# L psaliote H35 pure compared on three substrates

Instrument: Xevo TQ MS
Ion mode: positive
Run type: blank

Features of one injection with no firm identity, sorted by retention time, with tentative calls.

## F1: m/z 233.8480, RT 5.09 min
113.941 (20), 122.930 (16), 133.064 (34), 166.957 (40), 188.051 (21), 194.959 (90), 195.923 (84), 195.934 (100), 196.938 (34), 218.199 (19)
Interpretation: Likely inorganic or metal-containing ion.

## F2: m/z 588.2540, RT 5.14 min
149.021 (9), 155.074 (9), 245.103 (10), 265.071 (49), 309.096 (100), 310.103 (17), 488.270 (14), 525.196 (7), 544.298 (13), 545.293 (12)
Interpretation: Formula candidates: C22H43N3O13P+ (score 0.09, explains 72%).

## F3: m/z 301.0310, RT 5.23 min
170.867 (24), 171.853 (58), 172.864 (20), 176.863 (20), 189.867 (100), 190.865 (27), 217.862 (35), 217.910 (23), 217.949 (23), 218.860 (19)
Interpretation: Likely inorganic or metal-containing ion.

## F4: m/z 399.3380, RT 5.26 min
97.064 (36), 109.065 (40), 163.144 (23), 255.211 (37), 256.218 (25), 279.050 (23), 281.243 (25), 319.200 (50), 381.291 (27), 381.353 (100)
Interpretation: Unknown.

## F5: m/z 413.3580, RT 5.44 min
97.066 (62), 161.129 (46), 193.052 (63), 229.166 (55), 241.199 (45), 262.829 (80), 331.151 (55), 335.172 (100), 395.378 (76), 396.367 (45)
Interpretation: No confident match or formula.

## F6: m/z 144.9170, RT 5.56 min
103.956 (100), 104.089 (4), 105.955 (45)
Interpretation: Likely inorganic or metal-containing ion.

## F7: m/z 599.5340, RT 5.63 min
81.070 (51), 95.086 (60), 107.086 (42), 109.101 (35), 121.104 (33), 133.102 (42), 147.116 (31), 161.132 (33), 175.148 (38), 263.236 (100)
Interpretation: No annotation.

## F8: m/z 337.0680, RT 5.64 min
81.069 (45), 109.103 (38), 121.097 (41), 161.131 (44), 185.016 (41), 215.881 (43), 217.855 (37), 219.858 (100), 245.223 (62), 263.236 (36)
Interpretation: Best ion formula, uncertain: C17H14NaO6+. A better scan would help confirm this.

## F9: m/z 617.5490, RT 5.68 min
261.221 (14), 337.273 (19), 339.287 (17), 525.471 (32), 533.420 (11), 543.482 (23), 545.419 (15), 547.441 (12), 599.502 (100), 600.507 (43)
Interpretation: Unknown.

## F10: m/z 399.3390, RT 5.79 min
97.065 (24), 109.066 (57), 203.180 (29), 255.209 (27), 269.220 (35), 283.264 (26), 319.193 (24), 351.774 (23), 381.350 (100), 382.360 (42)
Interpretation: No confident match or formula.

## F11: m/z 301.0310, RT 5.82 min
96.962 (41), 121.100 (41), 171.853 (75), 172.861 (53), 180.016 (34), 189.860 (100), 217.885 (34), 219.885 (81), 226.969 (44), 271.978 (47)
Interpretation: Likely inorganic or metal-containing ion.

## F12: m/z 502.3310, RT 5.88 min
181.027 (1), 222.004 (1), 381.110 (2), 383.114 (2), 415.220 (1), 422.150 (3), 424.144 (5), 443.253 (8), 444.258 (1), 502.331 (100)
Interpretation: Best ion formula, uncertain: C26H49NO6P+. A better scan would help confirm this.

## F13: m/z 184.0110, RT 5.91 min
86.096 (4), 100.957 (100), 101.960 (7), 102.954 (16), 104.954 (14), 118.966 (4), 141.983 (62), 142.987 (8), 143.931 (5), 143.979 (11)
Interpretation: Likely inorganic or metal-containing ion.

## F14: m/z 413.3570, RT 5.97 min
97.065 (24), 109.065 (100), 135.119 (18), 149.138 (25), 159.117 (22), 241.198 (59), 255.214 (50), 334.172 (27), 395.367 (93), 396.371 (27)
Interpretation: No annotation.

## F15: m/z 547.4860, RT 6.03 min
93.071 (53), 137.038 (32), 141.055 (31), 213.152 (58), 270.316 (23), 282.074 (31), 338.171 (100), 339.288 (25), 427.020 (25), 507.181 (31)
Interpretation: Best ion formula, uncertain: C32H68O4P+.

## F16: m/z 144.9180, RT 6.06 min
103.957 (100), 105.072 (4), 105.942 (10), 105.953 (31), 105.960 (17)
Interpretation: Likely inorganic or metal-containing ion.

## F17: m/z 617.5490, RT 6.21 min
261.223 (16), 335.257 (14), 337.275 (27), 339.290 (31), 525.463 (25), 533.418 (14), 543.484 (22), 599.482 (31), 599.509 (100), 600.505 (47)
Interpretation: No annotation.

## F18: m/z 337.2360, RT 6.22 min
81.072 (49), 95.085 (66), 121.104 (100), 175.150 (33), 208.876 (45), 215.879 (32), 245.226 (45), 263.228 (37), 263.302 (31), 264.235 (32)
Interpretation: Best ion formula, uncertain: C18H34NaO4+. This spectrum alone may not be enough to confirm it.

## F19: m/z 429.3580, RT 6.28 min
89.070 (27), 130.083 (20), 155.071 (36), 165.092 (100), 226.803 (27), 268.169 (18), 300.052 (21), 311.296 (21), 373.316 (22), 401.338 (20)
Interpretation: No annotation.

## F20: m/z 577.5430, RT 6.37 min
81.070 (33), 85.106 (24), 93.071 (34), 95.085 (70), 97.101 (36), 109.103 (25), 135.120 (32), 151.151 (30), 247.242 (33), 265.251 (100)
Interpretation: Unknown.

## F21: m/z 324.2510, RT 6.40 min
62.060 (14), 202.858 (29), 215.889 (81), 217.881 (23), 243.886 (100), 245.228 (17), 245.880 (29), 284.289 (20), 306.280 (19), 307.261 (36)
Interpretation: Unknown.

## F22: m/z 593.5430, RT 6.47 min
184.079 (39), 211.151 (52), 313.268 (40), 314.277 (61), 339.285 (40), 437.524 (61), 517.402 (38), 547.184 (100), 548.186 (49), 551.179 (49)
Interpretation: Not annotated.

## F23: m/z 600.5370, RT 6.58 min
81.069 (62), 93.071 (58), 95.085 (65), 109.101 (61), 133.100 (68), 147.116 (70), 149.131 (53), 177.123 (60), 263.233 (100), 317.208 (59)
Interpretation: Not annotated.

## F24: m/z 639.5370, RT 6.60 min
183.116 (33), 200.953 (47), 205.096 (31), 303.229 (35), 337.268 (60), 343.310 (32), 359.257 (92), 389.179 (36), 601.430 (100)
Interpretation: Best ion formula, uncertain: C42H71O4+.

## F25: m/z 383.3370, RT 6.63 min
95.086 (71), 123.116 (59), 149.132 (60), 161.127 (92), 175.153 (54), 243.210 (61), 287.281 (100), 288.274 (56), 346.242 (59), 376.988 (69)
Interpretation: Unassigned.

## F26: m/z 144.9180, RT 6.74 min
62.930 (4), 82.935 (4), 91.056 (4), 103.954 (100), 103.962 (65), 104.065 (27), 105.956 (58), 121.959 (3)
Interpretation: Likely inorganic or metal-containing ion.

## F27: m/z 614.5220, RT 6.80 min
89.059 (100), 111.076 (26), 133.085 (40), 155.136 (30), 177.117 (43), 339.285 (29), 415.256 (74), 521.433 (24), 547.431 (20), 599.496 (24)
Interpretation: No annotation.

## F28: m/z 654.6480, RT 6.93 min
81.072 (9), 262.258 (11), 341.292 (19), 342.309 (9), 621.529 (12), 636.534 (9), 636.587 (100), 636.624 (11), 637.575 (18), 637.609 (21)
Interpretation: Likely inorganic or metal-containing ion. A better scan would help confirm this.

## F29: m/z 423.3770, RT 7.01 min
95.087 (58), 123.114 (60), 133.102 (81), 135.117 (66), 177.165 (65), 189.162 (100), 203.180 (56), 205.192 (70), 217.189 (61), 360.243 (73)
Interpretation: Unknown.

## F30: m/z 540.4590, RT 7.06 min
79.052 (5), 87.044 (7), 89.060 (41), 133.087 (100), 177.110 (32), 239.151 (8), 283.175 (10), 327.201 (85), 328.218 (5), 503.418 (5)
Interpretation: No annotation.

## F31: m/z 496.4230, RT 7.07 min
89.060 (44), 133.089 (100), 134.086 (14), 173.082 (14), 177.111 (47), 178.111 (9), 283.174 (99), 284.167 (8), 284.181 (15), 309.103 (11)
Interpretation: Best ion formula, uncertain: C26H58NO7+. A better scan would help confirm this.

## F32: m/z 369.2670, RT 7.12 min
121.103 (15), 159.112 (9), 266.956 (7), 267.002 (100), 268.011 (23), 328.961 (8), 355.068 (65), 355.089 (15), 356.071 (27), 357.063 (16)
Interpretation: Likely siloxane background ion.

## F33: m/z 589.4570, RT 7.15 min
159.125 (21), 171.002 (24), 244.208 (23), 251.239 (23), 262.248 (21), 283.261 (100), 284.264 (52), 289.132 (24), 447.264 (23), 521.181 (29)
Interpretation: Unknown.

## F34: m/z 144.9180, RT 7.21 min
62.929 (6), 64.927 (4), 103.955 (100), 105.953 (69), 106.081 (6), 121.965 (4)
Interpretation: Likely inorganic or metal-containing ion.
